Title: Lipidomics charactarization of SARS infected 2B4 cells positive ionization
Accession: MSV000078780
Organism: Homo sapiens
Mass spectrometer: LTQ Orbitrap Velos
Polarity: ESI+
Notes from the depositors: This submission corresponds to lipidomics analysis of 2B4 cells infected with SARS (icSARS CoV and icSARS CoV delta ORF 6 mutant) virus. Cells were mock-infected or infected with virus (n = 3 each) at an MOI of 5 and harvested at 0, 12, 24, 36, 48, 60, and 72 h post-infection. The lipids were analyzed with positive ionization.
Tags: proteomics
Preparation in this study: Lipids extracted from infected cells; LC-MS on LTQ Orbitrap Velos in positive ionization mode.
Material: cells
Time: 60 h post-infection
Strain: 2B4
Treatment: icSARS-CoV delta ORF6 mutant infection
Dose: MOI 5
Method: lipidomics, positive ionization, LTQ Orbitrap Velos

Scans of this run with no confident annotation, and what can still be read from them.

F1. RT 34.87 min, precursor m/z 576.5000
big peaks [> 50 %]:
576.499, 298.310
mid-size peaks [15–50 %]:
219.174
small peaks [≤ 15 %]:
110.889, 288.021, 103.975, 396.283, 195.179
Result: Candidate ion formulas, none certain: C36H66NO4+, score 0.19.

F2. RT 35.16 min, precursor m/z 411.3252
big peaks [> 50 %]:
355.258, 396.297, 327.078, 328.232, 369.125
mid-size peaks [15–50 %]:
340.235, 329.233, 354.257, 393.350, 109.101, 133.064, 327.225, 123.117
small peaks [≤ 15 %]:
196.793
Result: Best ion formula, uncertain: C28H43O2+. A better scan would help confirm this.

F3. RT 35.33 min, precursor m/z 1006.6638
big peaks [> 50 %]:
264.268 [C18H34N+]
small peaks [≤ 15 %]:
282.279 [C18H36NO+], 252.268 [C17H34N+], 504.513, 256.263
Result: Tentatively iGb3Cer d18:1/16:0, CCCCCCCCCCCCCC=CC(O)C(COC1OC(CO)C(OC2OC(CO)C(O)C(OC3OC(CO)C(O)C(O)C3O)C2O)C(O)C1O)NC(=O)CCCCCCCCCCCCCCC or a related isomer (C52H97NO18, [M+H-H2O]+).
Candidates for C52H97NO18 [M+H-H2O]+, with the chance of each: CCCCCCCCCCCCCC=CC(O)C(COC1OC(CO)C(OC2OC(CO)C(OC3OC(CO)C(O)C(O)C3O)C(O)C2O)C(O)C1O)NC(=O)CCCCCCCCCCCCCCC, p=24%; iGb3Cer d18:1/16:0, CCCCCCCCCCCCCC=CC(O)C(COC1OC(CO)C(OC2OC(CO)C(O)C(OC3OC(CO)C(O)C(O)C3O)C2O)C(O)C1O)NC(=O)CCCCCCCCCCCCCCC, p=6%; CCCCCCCCCCCCCC=CC(O)C(COC1OC(COC2OC(COC3OC(CO)C(O)C(O)C3O)C(O)C(O)C2O)C(O)C(O)C1O)NC(=O)CCCCCCCCCCCCCCC, p=4%; other, p=66%

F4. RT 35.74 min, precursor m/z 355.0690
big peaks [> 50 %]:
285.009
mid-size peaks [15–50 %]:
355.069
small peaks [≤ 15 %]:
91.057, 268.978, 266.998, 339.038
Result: Reads as siloxane background ion.

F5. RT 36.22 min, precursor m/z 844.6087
big peaks [> 50 %]:
264.268 [C18H34N+]
mid-size peaks [15–50 %]:
184.073 [C9H12O4+•]
small peaks [≤ 15 %]:
659.596 [C43H79O4+], 252.268 [C17H34N+], 282.279 [C18H36NO+], 520.508 [C34H66NO2+], 504.514 [C34H66NO+], 502.498 [C34H64NO+], 256.263, 490.498
Result: Best ion formula, uncertain: C46H86NO12+. This ion alone may not settle the call.

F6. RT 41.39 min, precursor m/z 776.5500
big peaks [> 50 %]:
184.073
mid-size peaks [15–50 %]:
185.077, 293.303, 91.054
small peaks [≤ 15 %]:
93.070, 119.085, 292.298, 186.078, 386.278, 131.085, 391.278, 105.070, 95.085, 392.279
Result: By mass alone: 131.085 C10H11+, 119.085 C9H11+, 105.070 C8H9+, 95.085 C7H11+, 93.070 C7H9+, 91.054 C7H7+. Often a marker: 91.054 (benzyl or tropylium); isomers are possible.

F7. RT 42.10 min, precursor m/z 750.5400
big peaks [> 50 %]:
609.559 [C42H73O2+]
mid-size peaks [15–50 %]:
364.259 [C18H39NO4P+], 365.249 [C25H33O2+]
small peaks [≤ 15 %]:
366.258, 732.556, 387.264 [C21H40O4P+], 386.264, 390.275 [C20H41NO4P+], 385.262, 361.253
Result: Ion C43H77NO7P+, likely [M+H]+ of C43H76NO7P; structure open. A better scan would help confirm this.

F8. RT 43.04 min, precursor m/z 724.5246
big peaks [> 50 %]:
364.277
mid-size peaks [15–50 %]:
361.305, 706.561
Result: Best ion formula, uncertain: C41H75NO7P+. A better scan would help confirm this.

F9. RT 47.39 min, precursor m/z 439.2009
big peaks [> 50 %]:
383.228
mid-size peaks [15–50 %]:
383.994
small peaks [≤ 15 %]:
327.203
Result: Best ion formula, uncertain: C26H32O4P+. A better scan would help confirm this. Much of the strong signal is not assigned to this ion.

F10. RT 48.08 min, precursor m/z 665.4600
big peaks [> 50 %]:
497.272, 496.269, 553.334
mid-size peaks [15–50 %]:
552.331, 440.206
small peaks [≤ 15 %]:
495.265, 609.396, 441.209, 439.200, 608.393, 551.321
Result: Best ion formula, uncertain: C42H64O4P+. The selected precursor is its M+2 isotope peak.

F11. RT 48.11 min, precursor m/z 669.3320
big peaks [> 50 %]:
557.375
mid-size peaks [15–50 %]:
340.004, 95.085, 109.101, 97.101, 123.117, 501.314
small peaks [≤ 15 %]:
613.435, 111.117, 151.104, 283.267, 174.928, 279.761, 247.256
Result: By mass alone: 123.117 C9H15+, 111.117 C8H15+, 109.101 C8H13+, 97.101 C7H13+, 95.085 C7H11+.

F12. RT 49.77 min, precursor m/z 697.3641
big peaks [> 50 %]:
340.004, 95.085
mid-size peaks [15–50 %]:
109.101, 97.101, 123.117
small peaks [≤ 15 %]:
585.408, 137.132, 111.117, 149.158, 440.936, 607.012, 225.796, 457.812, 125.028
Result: By mass alone: 137.132 C10H17+, 123.117 C9H15+, 111.117 C8H15+, 109.101 C8H13+, 97.101 C7H13+, 95.085 C7H11+.

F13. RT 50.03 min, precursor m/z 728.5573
big peaks [> 50 %]:
392.278 [C23H38NO4+]
mid-size peaks [15–50 %]:
390.289, 337.259, 710.593
small peaks [≤ 15 %]:
364.260 [C18H39NO4P+], 339.289 [C21H39O3+], 392.921, 365.304
Result: Best ion formula, uncertain: C41H79NO7P+.

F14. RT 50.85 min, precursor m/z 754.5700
big peaks [> 50 %]:
392.280 [C23H38NO4+]
mid-size peaks [15–50 %]:
363.277 [C22H37NO3+•], 613.562, 736.577
small peaks [≤ 15 %]:
364.247 [C21H34NO4+], 393.278, 391.344, 394.284
Result: Best ion formula, uncertain: C43H81NO7P+. A better scan would help confirm this.

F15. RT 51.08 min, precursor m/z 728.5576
big peaks [> 50 %]:
392.285, 390.286
mid-size peaks [15–50 %]:
710.594, 337.273 [C21H37O3+], 339.278
small peaks [≤ 15 %]:
364.247 [C21H34NO4+], 365.280 [C19H42O4P+], 669.509, 587.541
Result: Best ion formula, uncertain: C41H79NO7P+.

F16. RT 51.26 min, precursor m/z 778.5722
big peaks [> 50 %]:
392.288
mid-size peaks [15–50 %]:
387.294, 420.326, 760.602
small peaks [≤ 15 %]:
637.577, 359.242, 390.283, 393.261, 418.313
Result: The ion is C45H81NO7P+. Much of the strong signal is not assigned to this ion.

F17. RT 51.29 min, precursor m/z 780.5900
big peaks [> 50 %]:
639.598, 364.256
mid-size peaks [15–50 %]:
417.334 [C27H45O3+], 392.295 [C27H38NO+], 390.271, 762.622, 393.292
small peaks [≤ 15 %]:
394.279, 418.307 [C22H45NO4P+], 389.307, 391.312, 388.284 [C24H38NO3+], 721.519 [C42H74O7P+ (C3H9N lost)], 184.007
Result: Best ion formula, uncertain: C45H83NO7P+. A better scan would help confirm this.

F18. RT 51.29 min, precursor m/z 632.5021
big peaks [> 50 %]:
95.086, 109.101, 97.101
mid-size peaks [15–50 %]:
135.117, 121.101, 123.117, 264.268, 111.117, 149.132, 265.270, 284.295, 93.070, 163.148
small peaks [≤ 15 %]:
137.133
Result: By mass alone: 163.148 C12H19+, 149.132 C11H17+, 137.133 C10H17+, 135.117 C10H15+, 123.117 C9H15+, 121.101 C9H13+, 111.117 C8H15+, 109.101 C8H13+, 97.101 C7H13+, 95.086 C7H11+, 93.070 C7H9+. Candidate ion formulas, none certain: C42H66NO3+, score 0.49.

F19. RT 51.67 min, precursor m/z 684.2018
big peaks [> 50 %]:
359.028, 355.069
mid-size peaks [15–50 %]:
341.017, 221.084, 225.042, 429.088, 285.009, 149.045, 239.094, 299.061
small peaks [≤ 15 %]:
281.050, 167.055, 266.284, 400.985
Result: Reads as siloxane background ion.

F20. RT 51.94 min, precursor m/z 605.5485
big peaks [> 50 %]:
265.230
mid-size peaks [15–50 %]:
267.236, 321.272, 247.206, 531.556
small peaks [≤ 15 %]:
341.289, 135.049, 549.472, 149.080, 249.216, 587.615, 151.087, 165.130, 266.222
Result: The ion is C39H73O4+. A better scan would help confirm this.

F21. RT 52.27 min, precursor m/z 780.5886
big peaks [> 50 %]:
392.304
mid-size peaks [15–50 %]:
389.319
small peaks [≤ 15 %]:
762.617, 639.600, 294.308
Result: Best ion formula, uncertain: C45H83NO7P+.

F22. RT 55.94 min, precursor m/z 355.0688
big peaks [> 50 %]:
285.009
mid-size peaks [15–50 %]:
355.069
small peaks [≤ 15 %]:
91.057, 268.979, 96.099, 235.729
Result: Reads as siloxane background ion.

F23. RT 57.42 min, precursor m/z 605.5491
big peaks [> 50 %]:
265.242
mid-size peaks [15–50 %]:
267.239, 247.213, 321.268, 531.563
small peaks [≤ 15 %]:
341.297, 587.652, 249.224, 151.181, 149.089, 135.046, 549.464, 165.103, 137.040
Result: The ion is C39H73O4+. A better scan would help confirm this.

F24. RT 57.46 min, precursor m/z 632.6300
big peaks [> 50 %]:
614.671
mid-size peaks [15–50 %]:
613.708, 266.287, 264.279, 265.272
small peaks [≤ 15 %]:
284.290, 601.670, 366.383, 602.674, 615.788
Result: The ion is C42H82NO2+. A better scan would help confirm this. Much of the strong signal is not assigned to this ion.

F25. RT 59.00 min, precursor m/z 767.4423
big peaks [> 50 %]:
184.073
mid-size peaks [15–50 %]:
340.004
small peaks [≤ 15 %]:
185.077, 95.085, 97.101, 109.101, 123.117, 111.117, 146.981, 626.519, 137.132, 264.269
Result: By mass alone: 109.101 C8H13+, 97.101 C7H13+, 95.085 C7H11+.

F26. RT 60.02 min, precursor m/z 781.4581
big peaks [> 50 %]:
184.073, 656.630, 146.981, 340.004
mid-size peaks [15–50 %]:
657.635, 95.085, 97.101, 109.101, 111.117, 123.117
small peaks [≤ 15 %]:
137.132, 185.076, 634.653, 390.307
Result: By mass alone: 137.132 C10H17+, 123.117 C9H15+, 111.117 C8H15+, 109.101 C8H13+, 97.101 C7H13+, 95.085 C7H11+.

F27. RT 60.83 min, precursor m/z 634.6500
big peaks [> 50 %]:
266.285 [C18H36N+], 265.271, 264.268 [C18H34N+]
mid-size peaks [15–50 %]:
368.388 [C24H50NO+]
small peaks [≤ 15 %]:
283.282, 282.279 [C18H36NO+], 616.637 [C42H82NO+ (H2O lost)], 253.272, 252.268 [C17H34N+], 95.085 [C7H11+], 97.101 [C7H13+], 109.101 [C8H13+], 268.299, 284.296
Result: Best ion formula, uncertain: C42H84NO2+.
Candidates for C42H83NO2 [M+H]+, with the chance of each: N-[(E,2S,3R)-3-hydroxyoctadec-4-en-2-yl]tetracosanamide, CCCCCCCCCCCCCC=CC(O)C(C)NC(=O)CCCCCCCCCCCCCCCCCCCCCCC, p=12%; CCCCCCCCCCCCCC=CC(O)CCNC(=O)CCCCCCCCCCCCCCCCCCCCCCC (in silico), p=5%; CCCCCCCCCCCCCC=CCC(CO)NC(=O)CCCCCCCCCCCCCCCCCCCCCCC (in silico), p=3%; other, p=80%

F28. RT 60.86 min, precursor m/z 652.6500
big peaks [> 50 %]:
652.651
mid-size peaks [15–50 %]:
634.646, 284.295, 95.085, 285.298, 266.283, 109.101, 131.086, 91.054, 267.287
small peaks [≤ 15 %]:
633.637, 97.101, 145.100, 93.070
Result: By mass alone: 145.100 C11H13+, 131.086 C10H11+, 109.101 C8H13+, 97.101 C7H13+, 95.085 C7H11+, 93.070 C7H9+, 91.054 C7H7+. Often a marker: 91.054 (benzyl or tropylium); isomers are possible.

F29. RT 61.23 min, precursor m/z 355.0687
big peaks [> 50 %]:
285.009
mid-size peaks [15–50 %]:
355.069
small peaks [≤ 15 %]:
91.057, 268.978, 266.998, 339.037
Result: Reads as siloxane background ion.
